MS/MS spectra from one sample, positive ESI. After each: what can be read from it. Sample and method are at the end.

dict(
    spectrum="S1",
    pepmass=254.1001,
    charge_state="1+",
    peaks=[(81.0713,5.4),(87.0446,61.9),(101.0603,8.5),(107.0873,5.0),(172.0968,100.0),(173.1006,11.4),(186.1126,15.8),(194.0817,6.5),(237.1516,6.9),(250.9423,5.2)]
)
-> [M+Na]+ of C10H17NO5; best candidate, uncertain: 2-[acetyl(2-acetyloxyethyl)amino]ethyl acetate, CC(=O)OCCN(CCOC(C)=O)C(C)=O. RT = 3.7 min.
Structure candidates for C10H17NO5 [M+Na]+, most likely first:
2-[acetyl(2-acetyloxyethyl)amino]ethyl acetate, CC(=O)OCCN(CCOC(C)=O)C(C)=O (0.62)
not listed (0.38)
Fragment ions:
m/z 194.0817 C10H12NO3+ (H5NaO2 lost)
m/z 186.1126 C9H16NO3+ (CHNaO2 lost)
m/z 172.0968 C8H14NO3+ (C2H3NaO2 lost)
m/z 101.0603 C5H9O2+
m/z 87.0446 C4H7O2+

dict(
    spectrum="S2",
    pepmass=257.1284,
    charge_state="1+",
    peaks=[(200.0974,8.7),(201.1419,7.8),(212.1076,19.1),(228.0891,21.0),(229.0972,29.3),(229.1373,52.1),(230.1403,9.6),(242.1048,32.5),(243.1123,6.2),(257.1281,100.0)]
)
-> The ion is C15H17N2O2+. This scan alone may not settle the call. RT = 3.7 min.
Fragment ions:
m/z 257.1281 C15H17N2O2+ (precursor)
m/z 243.1123 C14H15N2O2+ (CH2 lost)
m/z 242.1048 C14H14N2O2+•
m/z 229.0972 C13H13N2O2+ (C2H4 lost)
m/z 228.0891 C13H12N2O2+•
m/z 212.1076 C14H14NO+ (CH3NO lost)

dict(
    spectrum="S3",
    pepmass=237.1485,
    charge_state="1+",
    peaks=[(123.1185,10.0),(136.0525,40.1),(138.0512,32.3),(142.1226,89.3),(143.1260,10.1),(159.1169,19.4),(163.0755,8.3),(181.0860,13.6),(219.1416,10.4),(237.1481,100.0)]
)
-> Ion C14H21O3+, likely [M+H]+ of C14H20O3; structure open. RT = 3.4 min

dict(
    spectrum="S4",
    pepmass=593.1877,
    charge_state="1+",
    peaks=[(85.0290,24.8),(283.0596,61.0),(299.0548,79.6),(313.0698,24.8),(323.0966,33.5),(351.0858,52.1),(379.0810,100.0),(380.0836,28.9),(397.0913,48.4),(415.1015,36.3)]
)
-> Ion C28H33O14+, likely [M+H]+ of C28H32O14; structure open. RT = 3.3 min.
Fragment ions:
m/z 415.1015 C21H19O9+
m/z 397.0913 C21H17O8+
m/z 351.0858 C20H15O6+
m/z 323.0966 C12H19O10+
m/z 299.0548 C16H11O6+
m/z 283.0596 C16H11O5+
m/z 85.0290 C4H5O2+

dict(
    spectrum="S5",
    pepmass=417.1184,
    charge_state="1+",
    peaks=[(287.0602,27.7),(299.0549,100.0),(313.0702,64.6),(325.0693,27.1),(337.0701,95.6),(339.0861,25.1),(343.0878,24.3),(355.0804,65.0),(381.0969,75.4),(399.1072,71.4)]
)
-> Tentatively CC1OC(c2c(O)cc(O)c3c(=O)cc(-c4ccc(O)c(O)c4)oc23)CC(O)C1O or a related isomer (C21H20O9, [M+H]+). Class: Flavonoids. RT = 3.4 min.
Structure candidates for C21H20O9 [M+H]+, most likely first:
CC1OC(c2c(O)cc(O)c3c(=O)cc(-c4ccc(O)c(O)c4)oc23)CC(O)C1O (0.13)
CC1OC(c2c(O)cc3oc(-c4ccc(O)c(O)c4)cc(=O)c3c2O)CC(O)C1O (0.04)
not listed (0.83)
Fragment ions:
m/z 399.1072 C21H19O8+ (H2O lost)
m/z 381.0969 C21H17O7+ (2 H2O lost)
m/z 355.0804 C19H15O7+ (C2H6O2 lost)
m/z 339.0861 C19H15O6+ (C2H6O3 lost)
m/z 337.0701 C19H13O6+ (C2H8O3 lost)
m/z 313.0702 C17H13O6+
m/z 299.0549 C16H11O6+

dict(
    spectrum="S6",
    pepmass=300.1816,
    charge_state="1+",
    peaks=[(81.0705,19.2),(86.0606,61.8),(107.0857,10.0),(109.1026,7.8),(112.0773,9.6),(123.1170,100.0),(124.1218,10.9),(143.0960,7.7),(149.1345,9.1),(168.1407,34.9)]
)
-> Precursor loses C5H8O4 to 168.1407. By mass alone: 107.0857 C8H11+, 86.0606 C4H8NO+, 81.0705 C6H9+. Formula: undetermined. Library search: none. RT = 3.6 min

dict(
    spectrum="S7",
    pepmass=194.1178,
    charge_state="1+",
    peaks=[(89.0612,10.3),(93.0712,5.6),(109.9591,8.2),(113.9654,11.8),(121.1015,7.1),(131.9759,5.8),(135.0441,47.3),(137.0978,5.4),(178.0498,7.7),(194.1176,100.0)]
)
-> The ion is C11H16NO2+. This scan alone may not settle the call. RT = 3.4 min

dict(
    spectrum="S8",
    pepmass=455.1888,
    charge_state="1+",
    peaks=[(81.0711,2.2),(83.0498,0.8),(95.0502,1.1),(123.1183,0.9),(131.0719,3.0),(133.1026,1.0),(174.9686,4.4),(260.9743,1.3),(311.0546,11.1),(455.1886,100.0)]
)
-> The ion is C20H32NaO10+. Another ion of the same compound would help confirm this. RT = 3.6 min

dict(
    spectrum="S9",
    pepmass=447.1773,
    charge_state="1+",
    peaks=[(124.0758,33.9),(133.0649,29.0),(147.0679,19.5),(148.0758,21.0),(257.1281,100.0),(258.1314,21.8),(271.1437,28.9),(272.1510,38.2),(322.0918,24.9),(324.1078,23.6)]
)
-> Reads as metal adduct ion. RT = 3.6 min

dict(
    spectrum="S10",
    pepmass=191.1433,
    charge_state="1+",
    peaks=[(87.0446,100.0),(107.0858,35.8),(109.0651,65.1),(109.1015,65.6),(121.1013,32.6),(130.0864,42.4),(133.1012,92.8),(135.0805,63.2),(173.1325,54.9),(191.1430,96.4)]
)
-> The ion is C13H19O+. RT = 3.3 min.
Structure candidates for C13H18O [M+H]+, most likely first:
4-(2,6,6-trimethylcyclohex-2-en-1-ylidene)but-3-en-2-one, CC(=O)C=C=C1C(C)=CCCC1(C)C (0.15)
4-(2,4,4-trimethylcyclohexa-1,5-dien-1-yl)but-3-en-2-one, CC(=O)C=CC1=C(C)CC(C)(C)C=C1 (0.04)
not listed (0.81)
Fragment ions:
m/z 191.1430 C13H19O+ (precursor)
m/z 173.1325 C13H17+ (H2O lost)
m/z 135.0805 C9H11O+ (C4H8 lost)
m/z 133.1012 C10H13+ (C3H6O lost)
m/z 109.1015 C8H13+ (C5H6O lost)
m/z 109.0651 C7H9O+ (C6H10 lost)
m/z 107.0858 C8H11+ (C5H8O lost)

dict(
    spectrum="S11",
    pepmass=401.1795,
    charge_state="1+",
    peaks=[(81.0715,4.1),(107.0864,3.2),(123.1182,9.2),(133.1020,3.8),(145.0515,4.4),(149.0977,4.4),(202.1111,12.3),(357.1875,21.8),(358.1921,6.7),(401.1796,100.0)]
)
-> The ion is C17H30NaO9+. This scan alone may not settle the call. RT = 3.7 min

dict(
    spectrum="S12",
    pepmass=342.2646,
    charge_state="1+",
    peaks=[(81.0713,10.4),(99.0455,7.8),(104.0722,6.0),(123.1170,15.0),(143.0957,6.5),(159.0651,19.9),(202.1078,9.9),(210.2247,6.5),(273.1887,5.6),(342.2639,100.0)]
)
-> Tentative composition C19H36NO4+. RT = 3.5 min.
Fragment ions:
m/z 342.2639 C19H36NO4+ (precursor)
m/z 202.1078 C9H16NO4+
m/z 159.0651 C7H11O4+

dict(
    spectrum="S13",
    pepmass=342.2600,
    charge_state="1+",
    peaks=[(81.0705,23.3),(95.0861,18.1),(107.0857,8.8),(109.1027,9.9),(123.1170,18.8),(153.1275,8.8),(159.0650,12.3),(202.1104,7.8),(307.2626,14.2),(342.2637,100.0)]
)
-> By mass alone: 107.0857 C8H11+, 95.0861 C7H11+, 81.0705 C6H9+. Formula: undetermined. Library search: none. RT = 3.6 min

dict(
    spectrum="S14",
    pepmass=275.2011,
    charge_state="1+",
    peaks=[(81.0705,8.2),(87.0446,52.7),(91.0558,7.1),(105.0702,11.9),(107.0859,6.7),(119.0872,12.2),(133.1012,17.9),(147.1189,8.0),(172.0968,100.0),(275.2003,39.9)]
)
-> The ion is C18H27O2+. Another ion of the same compound would help confirm this. RT = 3.7 min

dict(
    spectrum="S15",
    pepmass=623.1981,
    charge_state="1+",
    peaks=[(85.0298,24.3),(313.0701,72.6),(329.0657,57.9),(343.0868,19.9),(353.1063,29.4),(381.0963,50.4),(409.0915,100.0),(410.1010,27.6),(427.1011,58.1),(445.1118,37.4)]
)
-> Tentative composition C29H35O15+. This scan alone may not settle the call. RT = 3.3 min

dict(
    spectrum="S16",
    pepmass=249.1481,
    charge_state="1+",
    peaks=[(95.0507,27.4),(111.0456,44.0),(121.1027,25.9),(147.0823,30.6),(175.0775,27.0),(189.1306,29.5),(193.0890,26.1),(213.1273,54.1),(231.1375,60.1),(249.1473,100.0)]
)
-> Precursor loses H2O to 231.1375, 2 H2O to 213.1273. Formula: undetermined. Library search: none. RT = 3.4 min

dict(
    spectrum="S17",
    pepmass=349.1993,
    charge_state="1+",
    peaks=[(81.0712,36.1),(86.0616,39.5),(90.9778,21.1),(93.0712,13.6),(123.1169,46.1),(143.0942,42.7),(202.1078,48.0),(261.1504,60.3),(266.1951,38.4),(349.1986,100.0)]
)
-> Tentative composition C18H30NaO5+. The call may need more than this one scan. RT = 3.5 min

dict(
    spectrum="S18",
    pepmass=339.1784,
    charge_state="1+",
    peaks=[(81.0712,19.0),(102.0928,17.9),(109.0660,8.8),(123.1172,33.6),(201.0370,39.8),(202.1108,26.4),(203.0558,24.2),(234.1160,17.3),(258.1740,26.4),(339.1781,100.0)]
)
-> By mass alone: 109.0660 C7H9O+. Formula: undetermined. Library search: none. RT = 3.4 min

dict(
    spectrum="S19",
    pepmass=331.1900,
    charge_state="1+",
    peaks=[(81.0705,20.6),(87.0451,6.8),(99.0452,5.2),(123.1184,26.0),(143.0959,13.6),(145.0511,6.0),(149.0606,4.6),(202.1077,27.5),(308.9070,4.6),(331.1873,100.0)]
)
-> By mass alone: 99.0452 C5H7O2+, 87.0451 C4H7O2+, 81.0705 C6H9+. Formula: undetermined. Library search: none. RT = 3.5 min

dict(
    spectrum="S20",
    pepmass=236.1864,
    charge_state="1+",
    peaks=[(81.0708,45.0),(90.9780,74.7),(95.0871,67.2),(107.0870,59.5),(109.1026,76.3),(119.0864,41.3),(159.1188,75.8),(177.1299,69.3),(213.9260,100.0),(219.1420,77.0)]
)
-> Formula: undetermined. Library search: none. RT = 3.5 min

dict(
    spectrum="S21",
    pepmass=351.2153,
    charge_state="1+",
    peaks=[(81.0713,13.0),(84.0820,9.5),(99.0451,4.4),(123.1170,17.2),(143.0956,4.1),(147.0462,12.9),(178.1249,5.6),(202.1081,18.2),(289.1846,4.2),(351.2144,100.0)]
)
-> By mass alone: 99.0451 C5H7O2+. Formula: undetermined. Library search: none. RT = 3.7 min

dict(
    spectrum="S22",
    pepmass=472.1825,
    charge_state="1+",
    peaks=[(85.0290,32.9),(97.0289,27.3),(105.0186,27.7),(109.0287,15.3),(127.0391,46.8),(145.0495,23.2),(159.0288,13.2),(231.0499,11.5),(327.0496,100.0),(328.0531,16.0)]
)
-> Ion C21H30NO11+, likely [M+NH4]+ of C21H26O11; structure open. RT = 3.4 min.
Fragment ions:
m/z 231.0499 C9H11O7+
m/z 159.0288 C6H7O5+
m/z 145.0495 C6H9O4+
m/z 127.0391 C6H7O3+
m/z 109.0287 C6H5O2+
m/z 105.0186 C3H5O4+
m/z 97.0289 C5H5O2+
m/z 85.0290 C4H5O2+

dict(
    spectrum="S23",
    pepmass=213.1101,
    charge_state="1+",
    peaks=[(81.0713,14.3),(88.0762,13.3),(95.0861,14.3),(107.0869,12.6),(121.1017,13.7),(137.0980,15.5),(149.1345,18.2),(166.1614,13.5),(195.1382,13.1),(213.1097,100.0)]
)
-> The ion is C9H18NaO4+. Another ion of the same compound would help confirm this. RT = 3.4 min

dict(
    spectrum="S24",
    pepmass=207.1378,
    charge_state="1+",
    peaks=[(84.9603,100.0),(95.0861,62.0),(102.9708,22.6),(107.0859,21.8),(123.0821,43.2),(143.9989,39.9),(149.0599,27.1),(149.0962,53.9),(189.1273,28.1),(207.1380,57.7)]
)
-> The ion is C13H19O2+. This scan alone may not settle the call. RT = 3.7 min

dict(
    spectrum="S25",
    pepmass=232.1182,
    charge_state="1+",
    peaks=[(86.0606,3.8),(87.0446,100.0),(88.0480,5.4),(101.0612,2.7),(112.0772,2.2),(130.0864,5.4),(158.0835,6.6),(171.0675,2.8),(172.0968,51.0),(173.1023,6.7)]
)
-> [M+H]+ of C10H17NO5; best candidate, uncertain: 2-[acetyl(2-acetyloxyethyl)amino]ethyl acetate, CC(=O)OCCN(CCOC(C)=O)C(C)=O. Another ion of the same compound would help confirm this. RT = 3.3 min.
Fragment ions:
m/z 172.0968 C8H14NO3+ (C2H4O2 lost)
m/z 130.0864 C6H12NO2+
m/z 87.0446 C4H7O2+

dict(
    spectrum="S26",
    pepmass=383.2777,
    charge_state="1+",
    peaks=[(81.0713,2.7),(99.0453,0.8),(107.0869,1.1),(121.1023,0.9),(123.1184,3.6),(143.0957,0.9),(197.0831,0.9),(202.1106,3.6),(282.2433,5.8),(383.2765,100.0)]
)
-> The ion is C20H40NaO5+. Another ion of the same compound would help confirm this. RT = 3.6 min

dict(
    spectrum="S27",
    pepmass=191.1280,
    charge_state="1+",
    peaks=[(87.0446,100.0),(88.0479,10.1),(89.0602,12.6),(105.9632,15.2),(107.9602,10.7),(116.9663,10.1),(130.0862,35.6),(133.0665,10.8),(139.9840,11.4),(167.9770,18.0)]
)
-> Ion C9H19O4+, likely [M+H]+ of C9H18O4; structure open. RT = 3.5 min

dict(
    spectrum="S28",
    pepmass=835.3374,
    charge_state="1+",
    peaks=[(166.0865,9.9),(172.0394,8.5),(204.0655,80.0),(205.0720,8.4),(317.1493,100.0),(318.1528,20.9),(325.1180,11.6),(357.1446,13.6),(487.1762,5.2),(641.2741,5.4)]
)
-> Tentative composition C42H51N4O14+. RT = 3.6 min.
Fragment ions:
m/z 357.1446 C19H21N2O5+
m/z 325.1180 C18H17N2O4+
m/z 317.1493 C17H21N2O4+
m/z 204.0655 C11H10NO3+
m/z 172.0394 C10H6NO2+
m/z 166.0865 C9H12NO2+

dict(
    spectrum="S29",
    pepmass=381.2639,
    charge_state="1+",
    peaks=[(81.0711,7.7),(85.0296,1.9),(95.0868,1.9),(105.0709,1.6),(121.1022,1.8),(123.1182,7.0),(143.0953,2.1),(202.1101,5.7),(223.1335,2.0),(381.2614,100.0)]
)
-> By mass alone: 105.0709 C8H9+. Formula: undetermined. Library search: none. RT = 3.5 min

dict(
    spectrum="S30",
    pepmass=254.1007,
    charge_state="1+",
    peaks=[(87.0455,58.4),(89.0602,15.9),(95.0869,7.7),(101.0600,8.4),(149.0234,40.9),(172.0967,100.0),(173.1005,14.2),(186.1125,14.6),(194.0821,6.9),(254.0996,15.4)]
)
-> [M+Na]+ of C10H17NO5; best candidate, uncertain: 2-[acetyl(2-acetyloxyethyl)amino]ethyl acetate, CC(=O)OCCN(CCOC(C)=O)C(C)=O. RT = 3.3 min.
Structure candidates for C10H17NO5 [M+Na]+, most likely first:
2-[acetyl(2-acetyloxyethyl)amino]ethyl acetate, CC(=O)OCCN(CCOC(C)=O)C(C)=O (0.59)
not listed (0.41)
Fragment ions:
m/z 254.0996 C10H17NNaO5+ (precursor)
m/z 194.0821 C10H12NO3+ (H5NaO2 lost)
m/z 186.1125 C9H16NO3+ (CHNaO2 lost)
m/z 172.0967 C8H14NO3+ (C2H3NaO2 lost)
m/z 149.0234 C8H5O3+
m/z 101.0600 C5H9O2+
m/z 89.0602 C4H9O2+

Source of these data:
Organism: Zea mays
Instrument: Q-Exactive
Study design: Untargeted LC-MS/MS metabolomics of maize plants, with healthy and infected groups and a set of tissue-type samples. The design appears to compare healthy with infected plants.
Health: healthy
Method: Q-Exactive LC-MS/MS
Dataset: 3D-Maize I
Accession: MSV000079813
